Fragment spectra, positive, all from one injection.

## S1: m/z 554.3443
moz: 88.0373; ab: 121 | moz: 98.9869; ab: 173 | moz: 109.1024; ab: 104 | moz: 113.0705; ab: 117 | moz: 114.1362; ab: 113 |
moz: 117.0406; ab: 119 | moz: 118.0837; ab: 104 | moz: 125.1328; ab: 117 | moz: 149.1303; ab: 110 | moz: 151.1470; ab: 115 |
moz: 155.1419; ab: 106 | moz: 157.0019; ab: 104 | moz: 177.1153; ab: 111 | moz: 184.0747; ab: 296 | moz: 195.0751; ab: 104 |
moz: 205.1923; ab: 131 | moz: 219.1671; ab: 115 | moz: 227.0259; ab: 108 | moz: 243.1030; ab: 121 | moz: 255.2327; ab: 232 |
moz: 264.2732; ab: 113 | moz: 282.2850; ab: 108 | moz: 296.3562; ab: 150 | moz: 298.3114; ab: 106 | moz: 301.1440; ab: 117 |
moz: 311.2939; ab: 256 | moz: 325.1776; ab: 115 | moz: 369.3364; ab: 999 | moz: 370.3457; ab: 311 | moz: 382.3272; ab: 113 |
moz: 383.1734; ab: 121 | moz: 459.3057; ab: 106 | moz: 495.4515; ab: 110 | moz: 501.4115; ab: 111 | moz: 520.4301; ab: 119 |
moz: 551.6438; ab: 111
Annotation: Ion formula probably C26H53NO9P+. tR 489 s.

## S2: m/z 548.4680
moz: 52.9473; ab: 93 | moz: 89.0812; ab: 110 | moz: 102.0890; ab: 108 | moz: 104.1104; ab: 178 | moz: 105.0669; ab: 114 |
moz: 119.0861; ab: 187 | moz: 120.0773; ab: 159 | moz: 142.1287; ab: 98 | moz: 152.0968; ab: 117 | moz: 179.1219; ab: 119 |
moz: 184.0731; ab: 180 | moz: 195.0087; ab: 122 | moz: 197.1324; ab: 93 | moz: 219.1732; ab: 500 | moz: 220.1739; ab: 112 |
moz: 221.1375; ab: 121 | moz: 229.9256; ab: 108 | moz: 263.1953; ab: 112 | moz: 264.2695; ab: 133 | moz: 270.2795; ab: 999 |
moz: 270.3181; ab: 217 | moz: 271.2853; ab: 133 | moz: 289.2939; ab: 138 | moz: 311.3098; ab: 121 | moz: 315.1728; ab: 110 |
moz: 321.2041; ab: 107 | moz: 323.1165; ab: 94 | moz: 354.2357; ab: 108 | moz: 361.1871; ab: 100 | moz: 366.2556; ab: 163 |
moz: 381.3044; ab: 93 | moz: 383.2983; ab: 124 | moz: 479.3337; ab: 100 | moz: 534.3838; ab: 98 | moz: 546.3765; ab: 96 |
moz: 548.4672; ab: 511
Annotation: Ion formula probably C34H62NO4+. tR 492 s.

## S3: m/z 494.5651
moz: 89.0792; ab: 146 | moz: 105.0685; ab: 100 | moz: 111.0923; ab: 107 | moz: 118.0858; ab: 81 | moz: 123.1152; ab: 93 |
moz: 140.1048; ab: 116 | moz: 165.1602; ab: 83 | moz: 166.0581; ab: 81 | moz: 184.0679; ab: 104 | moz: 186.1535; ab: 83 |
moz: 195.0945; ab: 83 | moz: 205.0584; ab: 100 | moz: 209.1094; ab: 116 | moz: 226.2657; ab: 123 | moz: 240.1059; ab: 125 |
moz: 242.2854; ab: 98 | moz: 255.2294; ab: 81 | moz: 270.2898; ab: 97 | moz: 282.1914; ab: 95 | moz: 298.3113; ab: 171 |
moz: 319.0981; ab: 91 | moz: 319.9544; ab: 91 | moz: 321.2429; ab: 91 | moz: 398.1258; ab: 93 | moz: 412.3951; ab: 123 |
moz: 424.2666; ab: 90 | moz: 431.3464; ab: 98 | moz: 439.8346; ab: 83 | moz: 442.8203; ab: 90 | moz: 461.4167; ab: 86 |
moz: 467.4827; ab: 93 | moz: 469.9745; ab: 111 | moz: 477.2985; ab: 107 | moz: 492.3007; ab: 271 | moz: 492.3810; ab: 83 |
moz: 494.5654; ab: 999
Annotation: Ion formula probably C34H72N+. Some main peaks are unassigned, so the spectrum may be mixed. tR 493 s.

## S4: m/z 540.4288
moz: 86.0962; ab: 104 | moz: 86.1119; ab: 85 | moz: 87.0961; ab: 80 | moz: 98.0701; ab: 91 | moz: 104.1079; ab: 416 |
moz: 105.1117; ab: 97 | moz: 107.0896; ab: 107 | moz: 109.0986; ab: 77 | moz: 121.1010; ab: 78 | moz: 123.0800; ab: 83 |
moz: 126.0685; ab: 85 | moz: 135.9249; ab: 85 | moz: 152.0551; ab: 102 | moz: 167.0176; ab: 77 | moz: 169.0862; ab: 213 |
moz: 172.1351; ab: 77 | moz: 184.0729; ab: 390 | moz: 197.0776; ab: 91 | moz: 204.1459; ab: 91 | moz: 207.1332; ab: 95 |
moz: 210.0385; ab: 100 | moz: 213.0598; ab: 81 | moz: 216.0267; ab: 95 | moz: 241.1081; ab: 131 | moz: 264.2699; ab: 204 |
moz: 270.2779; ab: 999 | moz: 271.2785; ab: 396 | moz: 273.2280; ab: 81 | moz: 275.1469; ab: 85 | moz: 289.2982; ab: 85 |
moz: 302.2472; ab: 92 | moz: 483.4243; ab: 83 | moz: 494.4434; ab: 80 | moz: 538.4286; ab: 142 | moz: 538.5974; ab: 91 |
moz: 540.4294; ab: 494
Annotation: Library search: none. Formula: undetermined. Small ions: 121.1010 C9H13+, 104.1079 C5H14NO+, 86.0962 C5H12N+. tR 511 s.

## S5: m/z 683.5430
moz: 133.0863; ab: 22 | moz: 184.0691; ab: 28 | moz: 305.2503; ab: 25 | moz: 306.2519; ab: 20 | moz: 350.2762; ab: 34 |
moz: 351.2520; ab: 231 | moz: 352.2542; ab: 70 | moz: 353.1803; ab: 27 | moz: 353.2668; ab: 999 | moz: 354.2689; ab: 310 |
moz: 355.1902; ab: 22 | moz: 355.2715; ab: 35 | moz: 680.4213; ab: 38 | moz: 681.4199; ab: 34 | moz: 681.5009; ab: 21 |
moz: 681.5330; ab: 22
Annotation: Ion formula probably C38H76NaO8+. This scan alone may not settle the call. (p = 0.84). tR 512 s.

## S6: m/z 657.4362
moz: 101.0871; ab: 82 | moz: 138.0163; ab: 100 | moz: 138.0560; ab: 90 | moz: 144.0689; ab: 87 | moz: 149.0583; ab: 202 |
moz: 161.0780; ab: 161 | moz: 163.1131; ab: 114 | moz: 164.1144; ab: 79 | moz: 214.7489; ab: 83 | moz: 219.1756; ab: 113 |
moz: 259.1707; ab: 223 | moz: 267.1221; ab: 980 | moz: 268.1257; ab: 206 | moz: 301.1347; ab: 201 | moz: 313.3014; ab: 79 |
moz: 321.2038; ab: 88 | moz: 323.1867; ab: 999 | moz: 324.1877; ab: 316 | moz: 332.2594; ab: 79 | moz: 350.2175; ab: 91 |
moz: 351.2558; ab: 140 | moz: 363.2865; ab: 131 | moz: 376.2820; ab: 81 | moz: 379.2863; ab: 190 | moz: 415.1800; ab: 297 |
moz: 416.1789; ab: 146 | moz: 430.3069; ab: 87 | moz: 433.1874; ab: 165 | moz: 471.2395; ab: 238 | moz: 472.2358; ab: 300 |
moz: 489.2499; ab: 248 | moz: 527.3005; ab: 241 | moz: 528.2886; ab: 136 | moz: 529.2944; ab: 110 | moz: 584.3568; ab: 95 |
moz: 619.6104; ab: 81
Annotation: [M+H]+ of C39H60O8; best candidate, uncertain: CC(C)(C)c1cc(CCC(=O)OCC(CO)(CO)COC(=O)CCc2cc(C(C)(C)C)c(O)c(C(C)(C)C)c2)cc(C(C)(C)C)c1O. Likely class: Benzene and substituted derivatives. This scan alone may not settle the call. (p = 0.59). tR 516 s.
Ranked candidates for C39H60O8 [M+H]+: CC(C)(C)c1cc(CCC(=O)OCC(CO)(CO)COC(=O)CCc2cc(C(C)(C)C)c(O)c(C(C)(C)C)c2)cc(C(C)(C)C)c1O, p=59%; CC(C)(C)c1cc(CCC(=O)OCC(C)(COC(=O)CCc2cc(C(C)(C)C)c(O)c(C(C)(C)C)c2)C(O)O)cc(C(C)(C)C)c1O, p=5%; not listed, p=36%

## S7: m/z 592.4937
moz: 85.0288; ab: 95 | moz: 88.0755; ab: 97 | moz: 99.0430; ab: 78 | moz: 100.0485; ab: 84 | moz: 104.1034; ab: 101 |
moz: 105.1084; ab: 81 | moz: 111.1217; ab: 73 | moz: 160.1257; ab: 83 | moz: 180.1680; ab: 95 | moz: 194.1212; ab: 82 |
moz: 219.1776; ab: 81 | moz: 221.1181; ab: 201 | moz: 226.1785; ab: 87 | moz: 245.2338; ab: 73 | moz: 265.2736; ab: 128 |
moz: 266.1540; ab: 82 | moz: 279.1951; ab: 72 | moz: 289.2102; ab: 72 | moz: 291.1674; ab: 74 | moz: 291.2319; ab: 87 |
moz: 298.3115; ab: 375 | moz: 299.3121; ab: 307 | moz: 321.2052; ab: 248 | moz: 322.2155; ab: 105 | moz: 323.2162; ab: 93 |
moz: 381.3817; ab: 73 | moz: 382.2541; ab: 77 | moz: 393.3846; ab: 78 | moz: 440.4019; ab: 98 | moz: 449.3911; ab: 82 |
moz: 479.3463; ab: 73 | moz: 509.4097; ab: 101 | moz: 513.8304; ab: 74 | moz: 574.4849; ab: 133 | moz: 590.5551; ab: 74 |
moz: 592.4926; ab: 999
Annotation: Fragments: 574.4849 C36H64NO4+, 321.2052 C19H29O4+, 298.3115 C19H40NO+, 221.1181 C13H17O3+. Ion formula probably C36H66NO5+. tR 538 s.

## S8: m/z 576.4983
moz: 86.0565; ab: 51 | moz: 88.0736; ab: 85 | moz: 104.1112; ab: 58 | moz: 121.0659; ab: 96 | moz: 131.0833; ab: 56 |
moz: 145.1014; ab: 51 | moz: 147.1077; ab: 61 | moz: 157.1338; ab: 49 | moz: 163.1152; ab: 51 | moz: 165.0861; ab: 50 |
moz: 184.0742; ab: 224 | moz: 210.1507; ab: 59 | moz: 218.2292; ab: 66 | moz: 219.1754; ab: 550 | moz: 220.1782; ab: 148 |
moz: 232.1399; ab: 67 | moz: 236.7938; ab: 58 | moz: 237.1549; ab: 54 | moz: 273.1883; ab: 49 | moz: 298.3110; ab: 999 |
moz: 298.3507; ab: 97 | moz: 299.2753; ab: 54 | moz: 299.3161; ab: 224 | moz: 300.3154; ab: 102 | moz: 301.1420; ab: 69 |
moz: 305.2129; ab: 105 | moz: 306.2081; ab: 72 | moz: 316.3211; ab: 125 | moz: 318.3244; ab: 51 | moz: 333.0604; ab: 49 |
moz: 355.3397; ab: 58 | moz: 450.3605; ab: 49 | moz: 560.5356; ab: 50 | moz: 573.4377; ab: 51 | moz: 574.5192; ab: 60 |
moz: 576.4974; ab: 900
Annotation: Ion formula probably C36H66NO4+. (p = 0.57). tR 544 s.

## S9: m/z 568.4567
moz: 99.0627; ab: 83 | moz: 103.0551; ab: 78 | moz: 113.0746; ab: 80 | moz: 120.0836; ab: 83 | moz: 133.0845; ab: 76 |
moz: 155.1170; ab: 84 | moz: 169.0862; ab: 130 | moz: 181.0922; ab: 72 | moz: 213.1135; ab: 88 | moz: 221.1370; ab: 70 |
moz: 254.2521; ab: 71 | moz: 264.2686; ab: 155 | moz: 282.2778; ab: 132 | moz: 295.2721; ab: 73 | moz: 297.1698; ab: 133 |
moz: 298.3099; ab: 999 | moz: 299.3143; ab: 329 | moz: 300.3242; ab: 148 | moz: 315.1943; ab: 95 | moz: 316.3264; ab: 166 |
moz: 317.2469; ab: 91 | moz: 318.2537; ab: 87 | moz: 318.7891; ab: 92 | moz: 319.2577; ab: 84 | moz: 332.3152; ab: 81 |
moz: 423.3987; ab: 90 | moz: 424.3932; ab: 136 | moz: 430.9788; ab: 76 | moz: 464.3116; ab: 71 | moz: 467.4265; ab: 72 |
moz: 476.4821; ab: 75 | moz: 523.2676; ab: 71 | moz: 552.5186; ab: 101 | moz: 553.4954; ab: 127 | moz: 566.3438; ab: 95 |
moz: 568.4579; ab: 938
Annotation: Ion formula probably C33H62NO6+. (p = 0.54). tR 547 s.

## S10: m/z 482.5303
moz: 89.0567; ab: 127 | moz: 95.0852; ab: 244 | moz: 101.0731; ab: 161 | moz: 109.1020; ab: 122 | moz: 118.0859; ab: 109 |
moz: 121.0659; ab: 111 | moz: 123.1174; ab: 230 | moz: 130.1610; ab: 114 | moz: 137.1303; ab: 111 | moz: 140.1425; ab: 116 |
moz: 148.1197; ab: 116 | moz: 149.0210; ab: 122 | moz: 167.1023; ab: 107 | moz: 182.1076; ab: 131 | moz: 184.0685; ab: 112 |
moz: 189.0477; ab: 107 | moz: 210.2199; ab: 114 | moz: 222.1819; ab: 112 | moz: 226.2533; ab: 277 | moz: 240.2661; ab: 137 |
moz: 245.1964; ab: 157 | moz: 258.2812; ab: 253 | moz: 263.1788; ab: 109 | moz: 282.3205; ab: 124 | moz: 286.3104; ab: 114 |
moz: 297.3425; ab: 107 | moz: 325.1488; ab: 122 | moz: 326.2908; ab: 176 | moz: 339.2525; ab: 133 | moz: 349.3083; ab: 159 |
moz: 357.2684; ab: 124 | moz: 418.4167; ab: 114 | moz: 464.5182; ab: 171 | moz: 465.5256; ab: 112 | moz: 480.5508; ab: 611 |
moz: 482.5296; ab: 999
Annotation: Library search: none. Formula: undetermined. Small ions: 123.1174 C9H15+, 118.0859 C5H12NO2+, 109.1020 C8H13+, 95.0852 C7H11+. tR 554 s.

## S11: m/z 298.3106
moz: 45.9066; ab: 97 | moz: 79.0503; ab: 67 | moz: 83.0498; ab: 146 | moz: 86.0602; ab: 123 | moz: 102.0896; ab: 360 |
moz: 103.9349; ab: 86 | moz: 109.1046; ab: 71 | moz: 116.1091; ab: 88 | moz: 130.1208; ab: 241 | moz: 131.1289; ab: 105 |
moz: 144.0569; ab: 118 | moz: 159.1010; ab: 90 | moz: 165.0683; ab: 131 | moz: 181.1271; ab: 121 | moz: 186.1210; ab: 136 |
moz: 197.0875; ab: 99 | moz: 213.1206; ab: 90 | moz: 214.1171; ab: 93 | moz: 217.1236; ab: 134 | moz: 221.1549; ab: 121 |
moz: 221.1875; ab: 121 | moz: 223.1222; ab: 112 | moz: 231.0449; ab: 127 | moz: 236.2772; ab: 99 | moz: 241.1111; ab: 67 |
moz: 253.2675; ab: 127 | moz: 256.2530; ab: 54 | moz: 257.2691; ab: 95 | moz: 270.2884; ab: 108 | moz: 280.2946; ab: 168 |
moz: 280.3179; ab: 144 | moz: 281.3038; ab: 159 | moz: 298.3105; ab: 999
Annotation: Ion formula probably C19H40NO+. Some main peaks are unassigned, so the spectrum may be mixed. tR 568 s.

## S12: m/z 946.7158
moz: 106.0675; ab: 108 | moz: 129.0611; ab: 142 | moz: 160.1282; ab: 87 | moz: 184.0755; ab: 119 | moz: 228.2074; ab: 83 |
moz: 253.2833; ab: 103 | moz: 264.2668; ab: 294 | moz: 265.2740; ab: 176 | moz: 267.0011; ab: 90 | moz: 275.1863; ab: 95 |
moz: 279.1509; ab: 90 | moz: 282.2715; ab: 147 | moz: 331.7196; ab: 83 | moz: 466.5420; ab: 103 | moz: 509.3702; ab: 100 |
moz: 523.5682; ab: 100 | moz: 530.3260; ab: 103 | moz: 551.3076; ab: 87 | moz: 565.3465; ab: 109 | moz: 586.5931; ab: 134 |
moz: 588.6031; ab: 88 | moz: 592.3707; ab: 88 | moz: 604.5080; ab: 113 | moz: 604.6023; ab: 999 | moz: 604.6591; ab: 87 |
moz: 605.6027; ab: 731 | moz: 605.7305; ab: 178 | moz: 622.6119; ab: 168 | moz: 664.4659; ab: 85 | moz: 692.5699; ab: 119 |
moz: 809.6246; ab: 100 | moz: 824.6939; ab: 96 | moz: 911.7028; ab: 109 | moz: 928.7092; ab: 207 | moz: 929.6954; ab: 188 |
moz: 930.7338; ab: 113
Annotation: Ion C52H100NO13+, likely [M+H]+ of C52H99NO13; structure open. Likely class: Sphingolipids. (p = 0.74). tR 571 s.

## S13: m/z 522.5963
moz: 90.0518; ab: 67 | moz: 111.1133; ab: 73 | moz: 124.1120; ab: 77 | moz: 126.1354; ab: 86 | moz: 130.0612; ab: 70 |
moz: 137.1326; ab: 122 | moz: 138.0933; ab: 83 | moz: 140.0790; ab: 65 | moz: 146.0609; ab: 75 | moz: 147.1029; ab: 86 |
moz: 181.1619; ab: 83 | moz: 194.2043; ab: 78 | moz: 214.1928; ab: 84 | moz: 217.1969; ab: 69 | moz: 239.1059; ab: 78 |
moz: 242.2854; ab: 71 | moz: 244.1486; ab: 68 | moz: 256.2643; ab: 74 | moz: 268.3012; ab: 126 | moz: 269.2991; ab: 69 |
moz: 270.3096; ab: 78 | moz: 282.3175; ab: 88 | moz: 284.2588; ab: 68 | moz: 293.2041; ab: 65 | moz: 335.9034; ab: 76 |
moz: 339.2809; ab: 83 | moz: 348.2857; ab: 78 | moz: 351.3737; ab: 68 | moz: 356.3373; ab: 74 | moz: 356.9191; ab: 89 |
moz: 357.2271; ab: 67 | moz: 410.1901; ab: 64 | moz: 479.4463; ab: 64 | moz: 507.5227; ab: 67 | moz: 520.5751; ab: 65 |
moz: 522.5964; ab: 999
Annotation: Ion formula probably C36H76N+. tR 572 s.

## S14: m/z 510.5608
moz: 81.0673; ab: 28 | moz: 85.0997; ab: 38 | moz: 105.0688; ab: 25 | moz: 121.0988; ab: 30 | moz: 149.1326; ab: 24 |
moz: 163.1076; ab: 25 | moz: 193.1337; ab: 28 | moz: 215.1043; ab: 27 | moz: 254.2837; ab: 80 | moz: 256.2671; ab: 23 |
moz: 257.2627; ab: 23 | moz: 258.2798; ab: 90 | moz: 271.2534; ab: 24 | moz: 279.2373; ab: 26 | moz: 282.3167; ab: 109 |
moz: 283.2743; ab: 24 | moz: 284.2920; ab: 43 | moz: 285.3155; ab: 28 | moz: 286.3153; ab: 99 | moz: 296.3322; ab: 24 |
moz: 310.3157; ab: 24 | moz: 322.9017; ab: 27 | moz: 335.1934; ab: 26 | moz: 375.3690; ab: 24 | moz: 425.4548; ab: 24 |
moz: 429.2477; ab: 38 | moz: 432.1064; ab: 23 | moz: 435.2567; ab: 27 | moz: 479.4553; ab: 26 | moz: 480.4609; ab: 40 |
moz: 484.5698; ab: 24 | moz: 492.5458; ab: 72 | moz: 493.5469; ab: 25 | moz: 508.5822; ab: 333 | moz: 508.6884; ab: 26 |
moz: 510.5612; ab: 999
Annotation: Ion formula probably C34H72NO+. tR 596 s.

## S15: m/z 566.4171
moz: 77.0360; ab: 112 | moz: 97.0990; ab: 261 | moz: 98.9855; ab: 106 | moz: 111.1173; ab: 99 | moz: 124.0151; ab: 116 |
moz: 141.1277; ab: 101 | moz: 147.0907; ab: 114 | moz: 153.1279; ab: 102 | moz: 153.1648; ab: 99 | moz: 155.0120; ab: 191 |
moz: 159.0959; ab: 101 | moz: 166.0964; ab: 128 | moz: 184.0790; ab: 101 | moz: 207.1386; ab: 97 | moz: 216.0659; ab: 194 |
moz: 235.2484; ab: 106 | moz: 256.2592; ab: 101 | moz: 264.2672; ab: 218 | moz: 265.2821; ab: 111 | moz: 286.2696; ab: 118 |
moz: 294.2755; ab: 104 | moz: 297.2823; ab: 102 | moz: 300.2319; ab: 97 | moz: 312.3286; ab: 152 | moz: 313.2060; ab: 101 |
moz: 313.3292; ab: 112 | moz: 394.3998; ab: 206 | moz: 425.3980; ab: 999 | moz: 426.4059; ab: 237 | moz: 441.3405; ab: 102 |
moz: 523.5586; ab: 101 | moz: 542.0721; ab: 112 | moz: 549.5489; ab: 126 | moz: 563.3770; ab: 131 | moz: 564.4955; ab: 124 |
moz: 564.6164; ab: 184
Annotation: Ion formula probably C29H61NO7P+. tR 597 s.

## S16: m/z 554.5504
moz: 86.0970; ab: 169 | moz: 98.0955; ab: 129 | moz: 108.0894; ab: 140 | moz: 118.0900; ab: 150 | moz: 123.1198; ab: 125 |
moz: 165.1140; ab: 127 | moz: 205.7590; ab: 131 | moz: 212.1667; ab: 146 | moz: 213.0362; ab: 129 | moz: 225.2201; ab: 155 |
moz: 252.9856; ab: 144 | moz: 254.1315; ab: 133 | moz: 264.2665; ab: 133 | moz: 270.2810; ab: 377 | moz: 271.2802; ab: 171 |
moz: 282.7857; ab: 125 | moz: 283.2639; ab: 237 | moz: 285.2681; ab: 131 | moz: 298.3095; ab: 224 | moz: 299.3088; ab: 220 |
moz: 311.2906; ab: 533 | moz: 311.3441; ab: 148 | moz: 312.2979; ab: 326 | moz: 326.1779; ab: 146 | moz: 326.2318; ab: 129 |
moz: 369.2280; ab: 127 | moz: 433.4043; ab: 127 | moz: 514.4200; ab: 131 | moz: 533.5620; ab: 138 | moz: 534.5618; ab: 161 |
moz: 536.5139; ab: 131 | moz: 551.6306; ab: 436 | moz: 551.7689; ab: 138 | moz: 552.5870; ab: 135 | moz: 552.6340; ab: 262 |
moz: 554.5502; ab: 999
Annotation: Ion formula probably C35H72NO3+. This scan alone may not settle the call. Some main peaks are unassigned, so the spectrum may be mixed. tR 600 s.

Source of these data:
Source: Homo sapiens sputum microbiota with fermented food microbes
Instrument: maXis
Material: cystic fibrosis sputum
Treatment: co-culture with fermented food FF12
Project: CF Sputum vs. Food
Repository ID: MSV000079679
